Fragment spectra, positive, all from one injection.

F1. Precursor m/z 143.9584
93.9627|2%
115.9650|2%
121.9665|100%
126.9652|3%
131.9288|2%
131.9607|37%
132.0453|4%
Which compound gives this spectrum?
Reads as inorganic or metal-containing ion. A better scan would help confirm this. Confidence 0.70. Retention time: 9.9 min.

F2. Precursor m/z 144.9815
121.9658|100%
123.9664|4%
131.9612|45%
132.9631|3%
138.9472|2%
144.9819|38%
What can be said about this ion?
Reads as inorganic or metal-containing ion. Confidence 0.80. Retention time: 10.2 min.

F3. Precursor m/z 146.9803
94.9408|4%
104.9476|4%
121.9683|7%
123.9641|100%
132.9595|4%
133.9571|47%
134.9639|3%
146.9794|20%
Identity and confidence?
Reads as inorganic or metal-containing ion. Confidence 0.80. Retention time: 10.4 min.

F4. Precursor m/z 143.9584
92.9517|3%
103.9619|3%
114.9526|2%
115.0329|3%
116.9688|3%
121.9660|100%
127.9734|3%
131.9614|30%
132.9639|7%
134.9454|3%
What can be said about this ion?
Reads as inorganic or metal-containing ion. A better scan would help confirm this. Confidence 0.72. Retention time: 10.2 min.

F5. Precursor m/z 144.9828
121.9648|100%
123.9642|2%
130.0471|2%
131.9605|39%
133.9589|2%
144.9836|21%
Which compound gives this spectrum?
Reads as inorganic or metal-containing ion. Confidence 0.80. Retention time: 10.0 min.

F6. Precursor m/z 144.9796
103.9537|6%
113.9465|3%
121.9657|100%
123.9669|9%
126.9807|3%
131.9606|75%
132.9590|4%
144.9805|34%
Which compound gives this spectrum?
Reads as inorganic or metal-containing ion. Confidence 0.80. Retention time: 10.1 min.

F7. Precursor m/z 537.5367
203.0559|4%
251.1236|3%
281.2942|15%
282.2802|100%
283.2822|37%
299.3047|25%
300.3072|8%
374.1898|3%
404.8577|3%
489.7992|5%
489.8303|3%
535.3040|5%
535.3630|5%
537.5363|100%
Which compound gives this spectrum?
Tentative composition C34H69N2O2+. A better scan would help confirm this. Retention time: 10.4 min.

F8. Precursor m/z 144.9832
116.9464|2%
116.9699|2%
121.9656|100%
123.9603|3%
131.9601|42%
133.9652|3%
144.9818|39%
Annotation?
Reads as inorganic or metal-containing ion. Confidence 0.80. Retention time: 10.3 min.

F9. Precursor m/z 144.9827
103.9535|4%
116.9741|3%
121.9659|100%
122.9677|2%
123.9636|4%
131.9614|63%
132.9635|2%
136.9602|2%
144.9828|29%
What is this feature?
Reads as inorganic or metal-containing ion. Confidence 0.80. Retention time: 10.5 min.

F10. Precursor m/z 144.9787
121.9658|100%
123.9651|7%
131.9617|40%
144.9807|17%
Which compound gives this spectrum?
Reads as inorganic or metal-containing ion. Confidence 0.80. Retention time: 10.2 min.

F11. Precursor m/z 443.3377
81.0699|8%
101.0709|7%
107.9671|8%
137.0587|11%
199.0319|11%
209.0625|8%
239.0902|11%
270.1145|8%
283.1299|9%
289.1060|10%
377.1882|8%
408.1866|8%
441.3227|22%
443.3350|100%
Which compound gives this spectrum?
No annotation. Retention time: 10.3 min.

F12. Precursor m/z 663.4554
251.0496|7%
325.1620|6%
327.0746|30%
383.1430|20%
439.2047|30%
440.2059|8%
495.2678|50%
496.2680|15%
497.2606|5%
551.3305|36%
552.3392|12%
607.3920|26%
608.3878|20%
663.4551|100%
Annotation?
The ion is C42H64O4P+. A better scan would help confirm this. Retention time: 10.0 min.

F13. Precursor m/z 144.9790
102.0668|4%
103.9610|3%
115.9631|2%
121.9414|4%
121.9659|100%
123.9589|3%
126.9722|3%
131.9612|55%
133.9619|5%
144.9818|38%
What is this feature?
Reads as inorganic or metal-containing ion. Confidence 0.80. Retention time: 9.9 min.

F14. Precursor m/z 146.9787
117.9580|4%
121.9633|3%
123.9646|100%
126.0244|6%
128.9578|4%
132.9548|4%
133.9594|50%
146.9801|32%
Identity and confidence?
Reads as inorganic or metal-containing ion. Confidence 0.80. Retention time: 10.2 min.

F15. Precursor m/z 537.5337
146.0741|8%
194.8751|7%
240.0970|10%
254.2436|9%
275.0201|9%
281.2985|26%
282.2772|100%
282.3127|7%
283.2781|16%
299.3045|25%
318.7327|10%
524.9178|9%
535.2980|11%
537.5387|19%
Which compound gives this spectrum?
The ion is C34H69N2O2+. A better scan would help confirm this. Retention time: 10.3 min.

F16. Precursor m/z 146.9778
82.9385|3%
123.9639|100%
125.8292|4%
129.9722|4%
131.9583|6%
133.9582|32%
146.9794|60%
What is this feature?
Reads as inorganic or metal-containing ion. Confidence 0.80. Retention time: 10.2 min.

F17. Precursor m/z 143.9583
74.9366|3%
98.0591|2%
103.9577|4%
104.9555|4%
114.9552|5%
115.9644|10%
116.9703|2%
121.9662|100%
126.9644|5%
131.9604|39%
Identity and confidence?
Reads as inorganic or metal-containing ion. A better scan would help confirm this. Confidence 0.70. Retention time: 9.9 min.

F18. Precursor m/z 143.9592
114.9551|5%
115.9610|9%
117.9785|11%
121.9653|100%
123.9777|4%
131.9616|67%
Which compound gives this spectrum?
Reads as inorganic or metal-containing ion. Confidence 0.80. Retention time: 10.4 min.

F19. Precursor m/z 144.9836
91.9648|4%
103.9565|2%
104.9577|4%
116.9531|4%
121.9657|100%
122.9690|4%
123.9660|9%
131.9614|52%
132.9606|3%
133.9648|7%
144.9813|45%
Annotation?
Reads as inorganic or metal-containing ion. Confidence 0.80. Retention time: 9.9 min.

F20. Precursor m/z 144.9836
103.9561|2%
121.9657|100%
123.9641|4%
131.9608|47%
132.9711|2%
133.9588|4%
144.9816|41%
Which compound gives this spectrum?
Reads as inorganic or metal-containing ion. Confidence 0.80. Retention time: 10.1 min.

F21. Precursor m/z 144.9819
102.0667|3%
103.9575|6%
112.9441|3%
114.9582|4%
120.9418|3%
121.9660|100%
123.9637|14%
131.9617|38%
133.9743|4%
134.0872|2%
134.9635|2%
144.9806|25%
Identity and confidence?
Reads as inorganic or metal-containing ion. Confidence 0.80. Retention time: 10.4 min.

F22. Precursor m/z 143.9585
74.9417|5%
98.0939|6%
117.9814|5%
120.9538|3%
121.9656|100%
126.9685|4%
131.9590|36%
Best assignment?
Reads as inorganic or metal-containing ion. A better scan would help confirm this. Confidence 0.58. Retention time: 10.0 min.

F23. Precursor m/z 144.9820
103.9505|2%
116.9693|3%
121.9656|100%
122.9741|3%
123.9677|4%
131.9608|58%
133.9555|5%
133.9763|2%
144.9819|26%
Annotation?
Reads as inorganic or metal-containing ion. Confidence 0.80. Retention time: 10.4 min.

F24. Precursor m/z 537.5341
95.0827|4%
96.0896|4%
109.0644|5% = C7H9O+
254.2486|5%
281.3004|17%
282.2799|100% = C18H36NO+
283.2855|34%
299.3063|20% = C18H39N2O+
300.3100|11%
336.9972|5%
435.3356|5%
489.8039|6%
534.4391|7%
537.5345|80% = C34H69N2O2+ (precursor)
What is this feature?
Tentative composition C34H69N2O2+. A better scan would help confirm this. Confidence 0.90. Retention time: 10.3 min.
Structure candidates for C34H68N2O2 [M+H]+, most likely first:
N-[2-(hexadecanoylamino)ethyl]hexadecanamide, CCCCCCCCCCCCCCCC(=O)NCCNC(=O)CCCCCCCCCCCCCCC, p=0.33
2-hexyl-N-[2-(2-hexyldecanoylamino)ethyl]decanamide, CCCCCCCCC(CCCCCC)C(=O)NCCNC(=O)C(CCCCCC)CCCCCCCC, p=0.05
something else, p=0.62

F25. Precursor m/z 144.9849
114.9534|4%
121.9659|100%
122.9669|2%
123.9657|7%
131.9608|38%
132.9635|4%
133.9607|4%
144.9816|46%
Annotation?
Reads as inorganic or metal-containing ion. A better scan would help confirm this. Confidence 0.76. Retention time: 10.4 min.

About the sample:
This injection: blank injection
